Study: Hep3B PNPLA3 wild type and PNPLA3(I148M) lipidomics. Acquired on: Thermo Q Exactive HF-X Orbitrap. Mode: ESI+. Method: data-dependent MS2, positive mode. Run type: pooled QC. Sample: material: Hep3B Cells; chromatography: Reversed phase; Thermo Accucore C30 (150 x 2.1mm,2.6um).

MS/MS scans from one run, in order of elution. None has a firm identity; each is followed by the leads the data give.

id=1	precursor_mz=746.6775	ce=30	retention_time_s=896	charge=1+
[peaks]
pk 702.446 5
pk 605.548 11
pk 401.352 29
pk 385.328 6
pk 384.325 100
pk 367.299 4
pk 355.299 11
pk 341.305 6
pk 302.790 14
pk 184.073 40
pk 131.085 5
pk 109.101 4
Candidate ion formulas, none certain: C44H93NO5P+ (score 0.27, explains 53%).

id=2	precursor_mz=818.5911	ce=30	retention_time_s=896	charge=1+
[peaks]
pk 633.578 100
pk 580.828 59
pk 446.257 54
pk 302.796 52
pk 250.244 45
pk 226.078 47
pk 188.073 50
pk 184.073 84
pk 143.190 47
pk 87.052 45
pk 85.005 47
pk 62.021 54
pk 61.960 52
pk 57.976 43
Tentative composition C44H85NO10P+. This scan alone may not settle the call.

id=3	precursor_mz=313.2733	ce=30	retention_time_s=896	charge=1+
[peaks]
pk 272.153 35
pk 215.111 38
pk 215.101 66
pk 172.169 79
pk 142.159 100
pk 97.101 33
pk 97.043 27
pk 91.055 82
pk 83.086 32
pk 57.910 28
Ion formula C19H37O3+; adduct and structure open. This scan alone may not settle the call. Some main peaks are unassigned, so the spectrum may be mixed. The spectrum may be mixed.

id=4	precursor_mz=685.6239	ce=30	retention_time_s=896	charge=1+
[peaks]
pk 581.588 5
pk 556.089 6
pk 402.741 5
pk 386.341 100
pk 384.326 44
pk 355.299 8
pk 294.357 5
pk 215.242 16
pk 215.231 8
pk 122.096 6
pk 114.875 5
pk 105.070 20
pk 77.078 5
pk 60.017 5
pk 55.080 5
Not annotated.

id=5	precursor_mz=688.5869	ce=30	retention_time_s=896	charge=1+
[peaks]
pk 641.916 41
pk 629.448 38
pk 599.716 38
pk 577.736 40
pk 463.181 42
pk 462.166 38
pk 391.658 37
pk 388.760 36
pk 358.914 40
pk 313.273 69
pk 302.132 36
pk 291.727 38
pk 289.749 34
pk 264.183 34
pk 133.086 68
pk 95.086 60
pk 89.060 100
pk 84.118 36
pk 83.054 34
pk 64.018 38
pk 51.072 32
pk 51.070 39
Tentative composition C43H78NO5+. Some main peaks are unassigned, so the spectrum may be mixed.

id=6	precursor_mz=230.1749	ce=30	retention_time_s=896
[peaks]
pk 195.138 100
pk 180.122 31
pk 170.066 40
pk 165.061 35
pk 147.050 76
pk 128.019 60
Tentative composition C12H24NO3+. Some main peaks are unassigned, so the spectrum may be mixed. The spectrum may be mixed.

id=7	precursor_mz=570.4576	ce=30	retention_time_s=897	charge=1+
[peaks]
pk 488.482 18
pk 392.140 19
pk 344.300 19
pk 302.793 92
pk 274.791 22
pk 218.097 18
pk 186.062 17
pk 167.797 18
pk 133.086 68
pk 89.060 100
No confident match or formula.

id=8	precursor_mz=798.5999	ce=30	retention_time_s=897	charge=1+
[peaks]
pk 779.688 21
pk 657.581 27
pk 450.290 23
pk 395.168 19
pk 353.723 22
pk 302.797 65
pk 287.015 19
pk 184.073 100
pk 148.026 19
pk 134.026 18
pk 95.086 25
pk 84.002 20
Tentative composition C45H85NO8P+.

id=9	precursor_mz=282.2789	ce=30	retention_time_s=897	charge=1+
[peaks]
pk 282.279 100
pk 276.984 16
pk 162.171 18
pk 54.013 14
Ion formula C18H36NO+; adduct and structure open. Possibly formed in the source.

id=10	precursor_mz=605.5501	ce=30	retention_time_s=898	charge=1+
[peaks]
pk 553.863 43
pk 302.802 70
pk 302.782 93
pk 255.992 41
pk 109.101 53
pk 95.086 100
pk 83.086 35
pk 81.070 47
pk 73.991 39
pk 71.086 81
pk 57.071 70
Tentative composition C39H73O4+.
Assigned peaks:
- 109.101 C8H13+
- 95.086 C7H11+
- 83.086 C6H11+
- 81.070 C6H9+
- 71.086 C5H11+
- 57.071 C4H9+

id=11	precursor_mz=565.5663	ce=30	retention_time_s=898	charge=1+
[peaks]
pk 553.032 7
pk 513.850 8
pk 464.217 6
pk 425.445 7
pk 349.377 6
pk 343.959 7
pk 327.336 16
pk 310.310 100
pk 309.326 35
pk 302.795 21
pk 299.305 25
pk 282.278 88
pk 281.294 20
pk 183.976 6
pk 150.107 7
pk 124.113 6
Ion formula C36H73N2O2+; adduct and structure open.

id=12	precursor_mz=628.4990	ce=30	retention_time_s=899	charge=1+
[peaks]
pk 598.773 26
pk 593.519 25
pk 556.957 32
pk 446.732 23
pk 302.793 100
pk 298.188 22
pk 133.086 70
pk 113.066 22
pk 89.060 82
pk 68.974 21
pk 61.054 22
Tentative composition C32H70NO10+. Some main peaks are unassigned, so the spectrum may be mixed.

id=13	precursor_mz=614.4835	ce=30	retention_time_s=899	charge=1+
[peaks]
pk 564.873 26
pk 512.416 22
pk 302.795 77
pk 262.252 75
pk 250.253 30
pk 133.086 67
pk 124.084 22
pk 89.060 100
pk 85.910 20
Tentative composition C31H68NO10+.

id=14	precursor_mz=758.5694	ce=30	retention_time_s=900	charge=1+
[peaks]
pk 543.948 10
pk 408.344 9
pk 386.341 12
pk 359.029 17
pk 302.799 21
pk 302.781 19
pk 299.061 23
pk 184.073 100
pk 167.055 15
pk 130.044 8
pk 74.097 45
Probably PC 34:2, C42H80NO8P, as [M+H]+. Estimated probability 0.71. The spectrum may be mixed.
Assigned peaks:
- 184.073 C5H15NO4P+
- 74.097 C4H12N+

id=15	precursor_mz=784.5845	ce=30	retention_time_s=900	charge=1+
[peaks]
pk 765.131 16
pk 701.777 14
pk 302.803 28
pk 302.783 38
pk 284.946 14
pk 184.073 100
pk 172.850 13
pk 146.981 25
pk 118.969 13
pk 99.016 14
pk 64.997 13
Ion C44H83NO8P+, likely [M+H]+ of C44H82NO8P; structure open. Some main peaks are unassigned, so the spectrum may be mixed.

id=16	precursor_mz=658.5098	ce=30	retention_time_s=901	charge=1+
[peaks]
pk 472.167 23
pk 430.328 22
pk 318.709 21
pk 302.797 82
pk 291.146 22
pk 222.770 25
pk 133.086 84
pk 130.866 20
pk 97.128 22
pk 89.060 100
Unassigned.
